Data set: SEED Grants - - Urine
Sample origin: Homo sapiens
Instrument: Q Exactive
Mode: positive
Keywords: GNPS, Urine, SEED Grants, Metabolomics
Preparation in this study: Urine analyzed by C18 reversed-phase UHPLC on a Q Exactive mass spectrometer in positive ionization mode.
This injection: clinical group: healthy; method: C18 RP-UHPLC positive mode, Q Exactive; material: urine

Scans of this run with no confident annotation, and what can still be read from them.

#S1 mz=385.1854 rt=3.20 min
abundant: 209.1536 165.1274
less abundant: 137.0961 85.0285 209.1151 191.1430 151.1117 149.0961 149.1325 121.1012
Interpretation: C19H29O8+; most likely C19H28O8 as [M+H]+. No structure assigned. Confidence 0.86.
Peak assignments: 85.0285 C4H5O2+; 121.1012 C9H13+; 137.0961 C9H13O+; 149.0961 C10H13O+; 149.1325 C11H17+; 151.1117 C10H15O+; 165.1274 C11H17O+; 191.1430 C13H19O+ loss of C6H10O7; 209.1536 C13H21O2+ loss of C6H8O6

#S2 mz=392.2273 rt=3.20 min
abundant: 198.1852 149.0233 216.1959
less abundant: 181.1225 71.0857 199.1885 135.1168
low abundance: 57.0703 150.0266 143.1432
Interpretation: C18H34NO8+; most likely C18H33NO8 as [M+H]+. No structure assigned. Confidence 0.81.
Peak assignments: 57.0703 C4H9+; 71.0857 C5H11+; 135.1168 C10H15+; 149.0233 C8H5O3+; 181.1225 C11H17O2+; 198.1852 C12H24NO+ loss of C6H10O7; 216.1959 C12H26NO2+ loss of C6H8O6

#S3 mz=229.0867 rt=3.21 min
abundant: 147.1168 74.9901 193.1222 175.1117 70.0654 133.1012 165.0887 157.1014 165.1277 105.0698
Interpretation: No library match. No confident formula. By mass alone: 157.1014 C12H13+, 105.0698 C8H9+, 70.0654 C4H8N+. Often a marker: 70.0654 (proline immonium); isomers are possible.

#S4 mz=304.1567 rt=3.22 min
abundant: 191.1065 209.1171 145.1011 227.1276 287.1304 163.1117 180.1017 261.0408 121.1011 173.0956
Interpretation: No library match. Tentative formulas, best first: C14H26NO4S+, score 0.89. Under C14H26NO4S+: fragment formulas: 287.1304 C14H23O4S+, 227.1276 C12H19O4+, 209.1171 C12H17O3+, 191.1065 C12H15O2+, 180.1017 C10H14NO2+, 173.0956 C12H13O+, 163.1117 C11H15O+, 145.1011 C11H13+, 121.1011 C9H13+. Precursor loses NH3 to 287.1304.

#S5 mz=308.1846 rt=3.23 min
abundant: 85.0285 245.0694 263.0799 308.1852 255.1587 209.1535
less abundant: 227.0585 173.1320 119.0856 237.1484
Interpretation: Tentative composition C17H26NO4+. This scan alone may not settle the call. Confidence 0.73.
Peak assignments: 85.0285 C4H5O2+; 119.0856 C9H11+ loss of C8H15NO4; 173.1320 C13H17+ loss of C4H9NO4; 209.1535 C13H21O2+ loss of C4H5NO2; 237.1484 C14H21O3+ loss of C3H5NO; 255.1587 C14H23O4+ loss of C3H3N; 308.1852 precursor

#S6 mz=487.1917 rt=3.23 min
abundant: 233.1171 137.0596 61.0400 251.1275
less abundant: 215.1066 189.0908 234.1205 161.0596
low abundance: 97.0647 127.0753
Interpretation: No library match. Tentative formulas, best first: C21H31N2O11+, score 0.67. Under C21H31N2O11+: peaks explained: 251.1275 C14H19O4+, 233.1171 C14H17O3+, 215.1066 C14H15O2+, 189.0908 C12H13O2+, 161.0596 C10H9O2+, 137.0596 C8H9O2+, 97.0647 C6H9O+.

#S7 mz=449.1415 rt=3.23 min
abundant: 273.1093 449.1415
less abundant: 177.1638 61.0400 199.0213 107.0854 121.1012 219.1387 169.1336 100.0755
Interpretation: C20H26NaO10+; most likely C20H26O10 as [M+Na]+. No structure assigned. This scan alone may not settle the call. Confidence 0.85.
Peak assignments: 107.0854 C8H11+; 121.1012 C9H13+; 177.1638 C13H21+; 199.0213 C6H8NaO6+; 219.1387 C14H19O2+; 273.1093 C14H18NaO4+ loss of C6H8O6; 449.1415 precursor

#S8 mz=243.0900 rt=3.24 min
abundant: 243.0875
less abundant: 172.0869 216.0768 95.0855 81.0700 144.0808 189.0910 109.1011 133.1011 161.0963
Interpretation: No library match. No confident formula. By mass alone: 133.1011 C10H13+, 109.1011 C8H13+, 95.0855 C7H11+, 81.0700 C6H9+.

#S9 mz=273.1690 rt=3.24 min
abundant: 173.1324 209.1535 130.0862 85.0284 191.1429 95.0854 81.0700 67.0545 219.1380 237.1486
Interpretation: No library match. No confident formula. Precursor loses 2 H2O to 237.1486, 3 H2O to 219.1380, CH2O2 + H2O to 209.1535. By mass alone: 173.1324 C13H17+, 95.0854 C7H11+, 85.0284 C4H5O2+, 81.0700 C6H9+, 67.0545 C5H7+.

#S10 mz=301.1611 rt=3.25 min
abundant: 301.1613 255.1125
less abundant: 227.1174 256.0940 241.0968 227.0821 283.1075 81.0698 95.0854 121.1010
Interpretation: Tentative composition C13H26NaO6+. This ion alone may not settle the call. Much of the strong signal is not assigned to this ion.

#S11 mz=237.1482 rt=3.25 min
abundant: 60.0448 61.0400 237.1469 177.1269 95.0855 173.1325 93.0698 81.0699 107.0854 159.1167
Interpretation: Ion formula C14H21O3+; adduct and structure open. Confidence 1.00.
Peak assignments: 81.0699 C6H9+ loss of C8H12O3; 93.0698 C7H9+ loss of C7H12O3; 95.0855 C7H11+ loss of C7H10O3; 107.0854 C8H11+ loss of C6H10O3; 159.1167 C12H15+ loss of C2H6O3; 173.1325 C13H17+ loss of CH2O2 + H2O; 177.1269 C12H17O+ loss of C2H4O2; 237.1469 precursor

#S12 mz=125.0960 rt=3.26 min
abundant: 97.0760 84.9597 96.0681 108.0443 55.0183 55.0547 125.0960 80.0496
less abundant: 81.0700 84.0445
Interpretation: Ion formula C8H13O+; adduct and structure open. Possibly formed in the source.

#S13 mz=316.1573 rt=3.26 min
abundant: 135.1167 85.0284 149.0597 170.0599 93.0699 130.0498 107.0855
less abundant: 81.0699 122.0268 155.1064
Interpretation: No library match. Tentative formulas, best first: C15H26NO4S+, score 0.78. The first would be C15H25NO4S as [M+H]+. Under C15H26NO4S+: fragment formulas: 170.0599 C11H8NO+, 155.1064 C9H15O2+, 149.0597 C9H9O2+, 135.1167 C10H15+, 130.0498 C5H8NO3+, 122.0268 C3H8NO2S+, 107.0855 C8H11+, 93.0699 C7H9+, 85.0284 C4H5O2+, 81.0699 C6H9+.

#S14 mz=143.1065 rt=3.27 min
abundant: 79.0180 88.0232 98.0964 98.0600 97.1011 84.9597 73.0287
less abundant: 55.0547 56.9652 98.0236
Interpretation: Ion formula C8H15O2+; adduct and structure open. This scan alone may not settle the call. Much of the strong signal is not assigned to this ion.

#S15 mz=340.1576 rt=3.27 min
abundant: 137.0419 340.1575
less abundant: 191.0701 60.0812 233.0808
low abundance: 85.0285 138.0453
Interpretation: C17H26NO4S+; most likely C17H26NO4S as [M]+. No structure assigned. Confidence 0.76.
Candidates for C17H26NO4S [M]+, with the chance of each: CSC(CC(=O)OC(CC(=O)O)C[N+](C)(C)C)c1ccccc1 (in silico): 16%; not listed: 84%
Peak assignments: 60.0812 C3H10N+; 85.0285 C4H5O2+; 137.0419 C8H9S+; 191.0701 C11H11O3+ loss of C6H15NOS; 233.0808 C13H13O4+ loss of C4H13NS; 340.1575 precursor

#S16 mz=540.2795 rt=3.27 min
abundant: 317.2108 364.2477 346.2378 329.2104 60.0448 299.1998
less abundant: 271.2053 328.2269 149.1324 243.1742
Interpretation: Tentative composition C27H42NO10+. Confidence 0.59.
Peak assignments: 60.0448 C2H6NO+; 149.1324 C11H17+; 243.1742 C17H23O+; 271.2053 C19H27O+; 299.1998 C20H27O2+; 317.2108 C20H29O3+; 328.2269 C21H30NO2+; 329.2104 C21H29O3+; 346.2378 C21H32NO3+ loss of C6H10O7; 364.2477 C21H34NO4+ loss of C6H8O6

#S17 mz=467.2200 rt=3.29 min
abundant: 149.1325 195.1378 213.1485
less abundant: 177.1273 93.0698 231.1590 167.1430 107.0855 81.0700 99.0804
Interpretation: Tentative composition C19H35N2O11+. Confidence 0.77.
Peak assignments: 81.0700 C6H9+; 93.0698 C7H9+; 99.0804 C6H11O+; 107.0855 C8H11+; 149.1325 C11H17+; 167.1430 C11H19O+; 177.1273 C12H17O+; 195.1378 C12H19O2+; 213.1485 C12H21O3+; 231.1590 C12H23O4+

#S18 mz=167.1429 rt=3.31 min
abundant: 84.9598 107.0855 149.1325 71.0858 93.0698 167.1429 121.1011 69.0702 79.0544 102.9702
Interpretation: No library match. No confident formula. Precursor loses H2O to 149.1325, C2H6O to 121.1011. By mass alone: 149.1325 C11H17+, 121.1011 C9H13+, 107.0855 C8H11+, 93.0698 C7H9+, 79.0544 C6H7+, 71.0858 C5H11+, 69.0702 C5H9+.

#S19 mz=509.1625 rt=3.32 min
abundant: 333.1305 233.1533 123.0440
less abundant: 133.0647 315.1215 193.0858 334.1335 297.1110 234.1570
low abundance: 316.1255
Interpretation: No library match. Tentative formulas, best first: C19H29N2O14+, score 0.16. Precursor loses C6H8O6 to 333.1305. By mass alone: 123.0440 C7H7O2+.

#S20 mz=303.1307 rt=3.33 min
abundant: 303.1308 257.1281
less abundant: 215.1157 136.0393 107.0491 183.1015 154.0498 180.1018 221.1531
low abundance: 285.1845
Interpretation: Ion formula C14H20N2NaO4+; adduct and structure open. Likely class: Carboxylic acids and derivatives. This ion alone may not settle the call. Confidence 0.96.
Peak assignments: 107.0491 C7H7O+ loss of C7H13N2NaO3; 136.0393 C7H6NO2+ loss of C7H14NNaO2; 154.0498 C7H8NO3+ loss of C7H12NNaO; 180.1018 C10H14NO2+ loss of C4H6NNaO2; 183.1015 C10H15O3+ loss of C4H5N2NaO; 215.1157 C11H16N2NaO+ loss of C3H4O3; 303.1308 precursor

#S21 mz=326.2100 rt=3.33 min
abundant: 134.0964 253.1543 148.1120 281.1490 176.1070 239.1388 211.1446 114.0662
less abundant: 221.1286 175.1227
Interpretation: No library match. No confident formula. By mass alone: 148.1120 C10H14N+, 134.0964 C9H12N+, 114.0662 C4H8N3O+.

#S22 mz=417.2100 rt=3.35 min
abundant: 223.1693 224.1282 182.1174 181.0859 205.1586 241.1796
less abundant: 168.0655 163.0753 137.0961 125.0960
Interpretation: Tentative composition C20H33O9+. This scan alone may not settle the call. Confidence 0.87.
Peak assignments: 125.0960 C8H13O+; 137.0961 C9H13O+; 163.0753 C10H11O2+; 181.0859 C10H13O3+; 205.1586 C14H21O+; 223.1693 C14H23O2+ loss of C6H10O7; 241.1796 C14H25O3+ loss of C6H8O6

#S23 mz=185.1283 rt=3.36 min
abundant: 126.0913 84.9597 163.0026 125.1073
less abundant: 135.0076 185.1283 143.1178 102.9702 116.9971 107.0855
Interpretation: C9H17N2O2+; most likely C9H16N2O2 as [M+H]+. No structure assigned. Confidence 0.75.
Candidates for C9H16N2O2 [M+H]+, with the chance of each: N-[3-(2-oxopyrrolidin-1-yl)propyl]acetamide, CC(=O)NCCCN1CCCC1=O: 46%; not listed: 54%
Peak assignments: 107.0855 C8H11+ loss of CH6N2O2; 125.1073 C7H13N2+ loss of C2H4O2; 126.0913 C7H12NO+ loss of C2H5NO; 143.1178 C7H15N2O+ loss of C2H2O; 185.1283 precursor

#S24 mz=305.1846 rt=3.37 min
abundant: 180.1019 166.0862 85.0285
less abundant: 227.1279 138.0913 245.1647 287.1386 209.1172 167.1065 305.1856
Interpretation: Tentative composition C17H25N2O3+. This scan alone may not settle the call. Confidence 0.87.
Peak assignments: 85.0285 C4H5O2+; 138.0913 C8H12NO+ loss of C9H13NO2; 166.0862 C9H12NO2+ loss of C8H13NO; 167.1065 C10H15O2+ loss of C7H10N2O; 180.1019 C10H14NO2+ loss of C7H11NO; 209.1172 C12H17O3+ loss of C5H8N2; 245.1647 C15H21N2O+ loss of C2H4O2; 305.1856 precursor

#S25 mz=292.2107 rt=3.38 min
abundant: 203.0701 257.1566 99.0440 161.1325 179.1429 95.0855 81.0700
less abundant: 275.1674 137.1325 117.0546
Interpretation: Tentative composition C14H30NO5+. This scan alone may not settle the call. Confidence 0.84.
Peak assignments: 81.0700 C6H9+; 95.0855 C7H11+ loss of C7H19NO5; 99.0440 C5H7O2+ loss of C9H23NO3; 117.0546 C5H9O3+ loss of C9H21NO2; 137.1325 C10H17+ loss of C4H13NO5; 161.1325 C12H17+ loss of C2H13NO5; 179.1429 C12H19O+ loss of C2H11NO4

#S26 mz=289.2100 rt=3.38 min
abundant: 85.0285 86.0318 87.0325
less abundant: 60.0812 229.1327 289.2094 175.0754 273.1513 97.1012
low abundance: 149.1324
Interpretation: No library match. No confident formula. By mass alone: 85.0285 C4H5O2+, 60.0812 C3H10N+. Often a marker: 85.0285 (the acylcarnitine marker); isomers are possible.

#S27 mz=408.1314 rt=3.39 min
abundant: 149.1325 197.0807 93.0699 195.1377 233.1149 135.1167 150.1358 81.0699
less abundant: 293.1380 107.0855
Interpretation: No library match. Tentative formulas, best first: C19H23ClN3O5+, score 0.43. By mass alone: 149.1325 C11H17+, 135.1167 C10H15+, 107.0855 C8H11+, 93.0699 C7H9+, 81.0699 C6H9+.

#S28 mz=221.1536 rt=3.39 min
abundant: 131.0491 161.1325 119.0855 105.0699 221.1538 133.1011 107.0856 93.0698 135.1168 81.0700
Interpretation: Ion formula C14H21O2+; adduct and structure open. Confidence 1.00.
Peak assignments: 81.0700 C6H9+ loss of C8H12O2; 93.0698 C7H9+ loss of C7H12O2; 105.0699 C8H9+ loss of C6H12O2; 107.0856 C8H11+ loss of C6H10O2; 119.0855 C9H11+ loss of C5H10O2; 133.1011 C10H13+ loss of C4H8O2; 135.1168 C10H15+ loss of C4H6O2; 161.1325 C12H17+ loss of C2H4O2; 221.1538 precursor

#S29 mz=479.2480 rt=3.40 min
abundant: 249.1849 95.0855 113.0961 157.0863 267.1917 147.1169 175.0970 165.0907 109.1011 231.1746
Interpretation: Tentative composition C22H39O11+. This scan alone may not settle the call. Confidence 0.68.
Peak assignments: 95.0855 C7H11+; 109.1011 C8H13+; 113.0961 C7H13O+; 147.1169 C11H15+; 157.0863 C8H13O3+; 165.0907 C10H13O2+; 175.0970 C8H15O4+; 231.1746 C16H23O+; 249.1849 C16H25O2+

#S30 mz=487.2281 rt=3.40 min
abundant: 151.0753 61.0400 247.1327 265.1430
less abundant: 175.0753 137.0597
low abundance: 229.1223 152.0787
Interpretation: Tentative composition C22H35N2O10+. This ion alone may not settle the call. Confidence 0.59.
Peak assignments: 137.0597 C8H9O2+; 151.0753 C9H11O2+; 175.0753 C11H11O2+; 247.1327 C15H19O3+; 265.1430 C15H21O4+

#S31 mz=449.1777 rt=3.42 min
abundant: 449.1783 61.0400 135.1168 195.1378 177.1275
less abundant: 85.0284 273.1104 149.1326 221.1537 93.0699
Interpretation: C21H30NaO9+; most likely C21H30O9 as [M+Na]+. No structure assigned. This ion alone may not settle the call. Confidence 0.92.
Peak assignments: 85.0284 C4H5O2+; 93.0699 C7H9+; 135.1168 C10H15+; 149.1326 C11H17+; 177.1275 C12H17O+; 195.1378 C12H19O2+; 221.1537 C14H21O2+; 273.1104 C14H18NaO4+ loss of C7H12O5; 449.1783 precursor

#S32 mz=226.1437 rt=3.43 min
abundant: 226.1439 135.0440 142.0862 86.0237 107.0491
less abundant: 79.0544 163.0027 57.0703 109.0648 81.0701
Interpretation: Ion formula C12H20NO3+; adduct and structure open. Confidence 0.99.
Peak assignments: 57.0703 C4H9+ loss of C8H11NO3; 79.0544 C6H7+ loss of C6H13NO3; 81.0701 C6H9+ loss of C6H11NO3; 86.0237 C3H4NO2+ loss of C9H16O; 107.0491 C7H7O+ loss of C5H13NO2; 109.0648 C7H9O+ loss of C5H11NO2; 142.0862 C7H12NO2+ loss of C5H8O; 226.1439 precursor

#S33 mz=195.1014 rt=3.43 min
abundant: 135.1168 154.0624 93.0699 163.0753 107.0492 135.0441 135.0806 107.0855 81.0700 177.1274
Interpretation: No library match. No confident formula. Precursor loses CH4O to 163.0753, C2H4O2 to 135.0806. By mass alone: 135.1168 C10H15+, 135.0806 C9H11O+, 107.0855 C8H11+, 107.0492 C7H7O+, 93.0699 C7H9+, 81.0700 C6H9+.

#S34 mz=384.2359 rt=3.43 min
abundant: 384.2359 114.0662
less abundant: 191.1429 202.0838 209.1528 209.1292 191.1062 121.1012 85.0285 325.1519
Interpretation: C18H35NNaO6+; most likely C18H35NO6 as [M+Na]+. No structure assigned. Likely class: Carboxylic acids and derivatives. This ion alone may not settle the call. Confidence 0.92.
Peak assignments: 85.0285 C4H5O2+; 121.1012 C9H13+; 191.1062 C12H15O2+ loss of C6H20NNaO4; 191.1429 C13H19O+ loss of C5H16NNaO5; 209.1528 C13H21O2+ loss of C5H14NNaO4; 384.2359 precursor
